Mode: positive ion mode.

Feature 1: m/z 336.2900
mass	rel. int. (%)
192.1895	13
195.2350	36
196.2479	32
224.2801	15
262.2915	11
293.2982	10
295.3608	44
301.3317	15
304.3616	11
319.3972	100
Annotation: Ion formula probably C21H38NO2+. A better scan would help confirm this. It comes off at 26.0 min.

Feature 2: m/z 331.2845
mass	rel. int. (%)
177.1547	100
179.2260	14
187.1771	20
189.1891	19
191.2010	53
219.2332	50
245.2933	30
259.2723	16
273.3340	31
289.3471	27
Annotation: Ion formula probably C19H39O4+. A better scan would help confirm this. It comes off at 26.1 min.

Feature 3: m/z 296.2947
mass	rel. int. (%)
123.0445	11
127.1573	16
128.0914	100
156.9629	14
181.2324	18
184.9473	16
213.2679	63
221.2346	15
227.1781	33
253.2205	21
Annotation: Ion formula C19H38NO+; adduct and structure open. A better scan would help confirm this. It comes off at 26.1 min.

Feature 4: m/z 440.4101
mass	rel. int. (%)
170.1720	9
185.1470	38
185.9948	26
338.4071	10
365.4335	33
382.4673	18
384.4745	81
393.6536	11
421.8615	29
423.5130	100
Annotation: Ion formula probably C27H54NO3+. A better scan would help confirm this. It comes off at 26.2 min.

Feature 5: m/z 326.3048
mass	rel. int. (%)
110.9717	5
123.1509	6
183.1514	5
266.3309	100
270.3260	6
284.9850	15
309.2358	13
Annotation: Ion formula C20H40NO2+; adduct and structure open. Much of the strong signal is not assigned to this ion. It comes off at 26.2 min.

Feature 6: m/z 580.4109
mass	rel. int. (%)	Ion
291.1942	11
301.2114	11	C15H29N2O4+
375.2516	7
376.2597	22	C21H34N3O3+
412.2961	14	C25H38N3O2+
440.2910	38	C26H38N3O3+
496.3528	100	C30H46N3O3+ loss of C5H8O
524.3481	24	C31H46N3O4+ loss of C4H8
580.4108	26	precursor
Annotation: Ion formula probably C35H54N3O4+. It comes off at 26.2 min.

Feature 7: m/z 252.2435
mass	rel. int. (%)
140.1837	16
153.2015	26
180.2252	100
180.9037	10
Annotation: Ion formula C15H30N3+; adduct and structure open. A better scan would help confirm this. Much of the strong signal is not assigned to this ion. It comes off at 26.3 min.

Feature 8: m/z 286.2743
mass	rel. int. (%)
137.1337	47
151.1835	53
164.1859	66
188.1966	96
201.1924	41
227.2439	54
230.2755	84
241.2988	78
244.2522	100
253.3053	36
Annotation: Ion formula probably C17H36NO2+. A better scan would help confirm this. Much of the strong signal is not assigned to this ion. It comes off at 26.3 min.

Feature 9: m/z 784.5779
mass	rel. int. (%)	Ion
171.1379	96	C10H19O2+
184.0733	14	C9H12O4+•
207.9978	5
227.2004	100	C14H27O2+
Annotation: [M+NH4]+ of C40H78O13; probably CCCCCCCCCCCC(=O)OCCOCCOCCOCCOCCOCCOCCOCCOCCOCCOC(=O)CCCCCCC or a near isomer. Class: Glycerolipids. It comes off at 26.3 min.
Structure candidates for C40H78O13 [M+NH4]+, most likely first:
CCCCCCCCCCCC(=O)OCCOCCOCCOCCOCCOCCOCCOCCOCCOCCOC(=O)CCCCCCC, p=0.72
CCCCCCCCCCCC(=O)OCCOCCOCCOCCOCCOCCOCCOCCOCCOCCOC(=O)C(CC)CCCC, p=0.05
other, p=0.23

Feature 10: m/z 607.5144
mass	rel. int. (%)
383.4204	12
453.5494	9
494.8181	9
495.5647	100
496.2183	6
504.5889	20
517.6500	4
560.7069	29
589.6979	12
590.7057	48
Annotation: Likely inorganic or metal-containing ion. A better scan would help confirm this. It comes off at 26.4 min.

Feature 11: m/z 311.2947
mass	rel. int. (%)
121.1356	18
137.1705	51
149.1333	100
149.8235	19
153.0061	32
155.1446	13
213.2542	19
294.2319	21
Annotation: Ion formula probably C20H39O2+. Much of the strong signal is not assigned to this ion. It comes off at 26.4 min.

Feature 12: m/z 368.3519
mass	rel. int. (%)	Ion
95.0857	7	C7H11+
109.1013	7	C8H13+
123.1170	4	C9H15+
326.3418	15	C21H44NO+ loss of C2H2O
340.3577	100	C22H46NO+ loss of CO
368.3545	27	precursor
Annotation: Ion formula probably C23H46NO2+. It comes off at 26.4 min.

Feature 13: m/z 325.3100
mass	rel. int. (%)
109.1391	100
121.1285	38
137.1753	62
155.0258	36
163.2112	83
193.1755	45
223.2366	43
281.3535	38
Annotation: Ion formula C21H41O2+; adduct and structure open. A better scan would help confirm this. Much of the strong signal is not assigned to this ion. It comes off at 26.5 min.

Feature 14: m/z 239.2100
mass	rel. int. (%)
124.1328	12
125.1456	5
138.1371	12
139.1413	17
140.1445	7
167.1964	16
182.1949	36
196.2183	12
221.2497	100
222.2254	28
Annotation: Ion formula probably C14H27N2O+. A better scan would help confirm this. Much of the strong signal is not assigned to this ion. It comes off at 26.5 min.

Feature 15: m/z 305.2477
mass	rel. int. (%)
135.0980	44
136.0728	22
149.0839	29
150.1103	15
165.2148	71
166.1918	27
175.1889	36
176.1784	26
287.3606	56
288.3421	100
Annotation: Ion formula C20H33O2+; adduct and structure open. A better scan would help confirm this. Much of the strong signal is not assigned to this ion. It comes off at 26.5 min.

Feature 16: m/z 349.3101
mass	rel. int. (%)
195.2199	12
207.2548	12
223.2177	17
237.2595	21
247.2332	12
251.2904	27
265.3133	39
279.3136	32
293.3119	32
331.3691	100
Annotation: Ion formula C23H41O2+; adduct and structure open. A better scan would help confirm this. Much of the strong signal is not assigned to this ion. It comes off at 26.5 min.

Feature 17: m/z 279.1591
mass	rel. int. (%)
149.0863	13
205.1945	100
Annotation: Ion formula probably C16H23O4+. A better scan would help confirm this. Much of the strong signal is not assigned to this ion. It comes off at 26.5 min.

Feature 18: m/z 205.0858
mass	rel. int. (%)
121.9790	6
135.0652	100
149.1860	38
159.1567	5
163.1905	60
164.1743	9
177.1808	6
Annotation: Ion formula C12H13O3+; adduct and structure open. A better scan would help confirm this. Much of the strong signal is not assigned to this ion. It comes off at 26.6 min.

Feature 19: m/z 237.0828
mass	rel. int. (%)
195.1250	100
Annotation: Probably not a sample metabolite as such: calcium adduct ion, CaC8H21O3S+. A better scan would help confirm this. It comes off at 26.6 min.

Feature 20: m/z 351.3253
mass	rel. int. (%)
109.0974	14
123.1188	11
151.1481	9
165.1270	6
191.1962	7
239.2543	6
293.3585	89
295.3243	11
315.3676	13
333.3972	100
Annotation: Ion formula C23H43O2+; adduct and structure open. A better scan would help confirm this. Much of the strong signal is not assigned to this ion. It comes off at 26.7 min.

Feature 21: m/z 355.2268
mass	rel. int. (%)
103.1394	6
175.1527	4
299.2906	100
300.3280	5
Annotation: Ion formula probably C23H31O3+. A better scan would help confirm this. Much of the strong signal is not assigned to this ion. It comes off at 26.7 min.

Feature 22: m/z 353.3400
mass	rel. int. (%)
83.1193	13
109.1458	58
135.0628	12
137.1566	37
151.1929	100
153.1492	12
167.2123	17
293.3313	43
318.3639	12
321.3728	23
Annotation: Ion formula C23H45O2+; adduct and structure open. A better scan would help confirm this. Much of the strong signal is not assigned to this ion. It comes off at 26.7 min.

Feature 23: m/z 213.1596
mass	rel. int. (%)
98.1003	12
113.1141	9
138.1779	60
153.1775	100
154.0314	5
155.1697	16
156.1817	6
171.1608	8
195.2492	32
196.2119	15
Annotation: Ion formula C11H21N2O2+; adduct and structure open. A better scan would help confirm this. Much of the strong signal is not assigned to this ion. It comes off at 26.8 min.

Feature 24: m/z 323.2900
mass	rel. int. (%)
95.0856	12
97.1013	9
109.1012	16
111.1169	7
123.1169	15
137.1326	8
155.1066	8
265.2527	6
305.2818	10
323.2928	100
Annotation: Small ions: 123.1169 C9H15+, 111.1169 C8H15+, 109.1012 C8H13+, 97.1013 C7H13+, 95.0856 C7H11+. It comes off at 26.8 min.

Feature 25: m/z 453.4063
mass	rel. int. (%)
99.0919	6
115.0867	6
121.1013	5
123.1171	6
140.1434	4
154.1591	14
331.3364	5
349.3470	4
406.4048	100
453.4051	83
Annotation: Small ions: 154.1591 C10H20N+, 123.1171 C9H15+, 121.1013 C9H13+, 115.0867 C5H11N2O+, 99.0919 C5H11N2+. Tentative formulas, best first: C27H53N2O3+ (100% of fragment height). It comes off at 26.9 min.

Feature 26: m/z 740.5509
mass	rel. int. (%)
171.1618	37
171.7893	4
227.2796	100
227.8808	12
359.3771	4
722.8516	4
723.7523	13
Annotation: Ion formula probably C38H78NO12+. A better scan would help confirm this. Much of the strong signal is not assigned to this ion. It comes off at 27.0 min.

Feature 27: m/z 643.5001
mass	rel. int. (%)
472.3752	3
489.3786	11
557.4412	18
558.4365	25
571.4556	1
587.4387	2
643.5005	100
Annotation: Likely inorganic or metal-containing ion. A better scan would help confirm this. It comes off at 27.0 min.

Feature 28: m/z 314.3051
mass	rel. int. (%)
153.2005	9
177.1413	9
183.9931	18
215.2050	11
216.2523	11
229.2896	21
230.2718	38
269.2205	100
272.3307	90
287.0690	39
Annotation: Ion formula probably C19H40NO2+. Much of the strong signal is not assigned to this ion. It comes off at 27.0 min.

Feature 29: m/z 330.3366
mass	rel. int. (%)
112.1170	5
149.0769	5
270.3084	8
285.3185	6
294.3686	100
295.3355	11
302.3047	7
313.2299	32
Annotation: Ion formula probably C20H44NO2+. Much of the strong signal is not assigned to this ion. It comes off at 27.0 min.

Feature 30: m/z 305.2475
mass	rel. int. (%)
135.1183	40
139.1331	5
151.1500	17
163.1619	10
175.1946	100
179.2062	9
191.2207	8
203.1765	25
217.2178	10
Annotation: Ion formula C20H33O2+; adduct and structure open. A better scan would help confirm this. Much of the strong signal is not assigned to this ion. It comes off at 27.1 min.

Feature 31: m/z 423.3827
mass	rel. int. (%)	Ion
95.0857	30	C7H11+
109.1012	73	C8H13+
111.1169	23	C8H15+
123.1169	49	C9H15+
137.1324	29	C10H17+
138.1277	31
140.1434	31
151.1480	41	C11H19+
339.2318	22
405.3726	100	C27H49O2+ loss of H2O
Annotation: Ion C27H51O3+, likely [M+H]+ of C27H50O3; structure open. It comes off at 27.1 min.

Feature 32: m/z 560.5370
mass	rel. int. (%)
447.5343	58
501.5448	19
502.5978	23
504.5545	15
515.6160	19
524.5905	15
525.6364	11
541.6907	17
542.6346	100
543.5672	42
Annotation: Likely inorganic or metal-containing ion. It comes off at 27.1 min.

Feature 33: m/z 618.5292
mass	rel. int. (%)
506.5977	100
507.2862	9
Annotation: Likely inorganic or metal-containing ion. It comes off at 27.1 min.

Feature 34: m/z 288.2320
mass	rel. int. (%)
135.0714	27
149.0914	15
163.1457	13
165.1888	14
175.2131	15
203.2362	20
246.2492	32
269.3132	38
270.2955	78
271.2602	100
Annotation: Ion formula probably C19H30NO+. A better scan would help confirm this. It comes off at 27.2 min.

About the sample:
Sample origin: Homo sapiens
Acquired on: LTQ Orbitrap Velos
Study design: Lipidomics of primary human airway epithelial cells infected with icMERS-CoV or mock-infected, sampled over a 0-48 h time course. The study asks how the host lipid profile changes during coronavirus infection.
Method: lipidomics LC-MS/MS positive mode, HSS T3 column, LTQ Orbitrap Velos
Material: primary human airway epithelial cells
Time: 24 h
Treatment: icMERS-CoV infection
Dataset: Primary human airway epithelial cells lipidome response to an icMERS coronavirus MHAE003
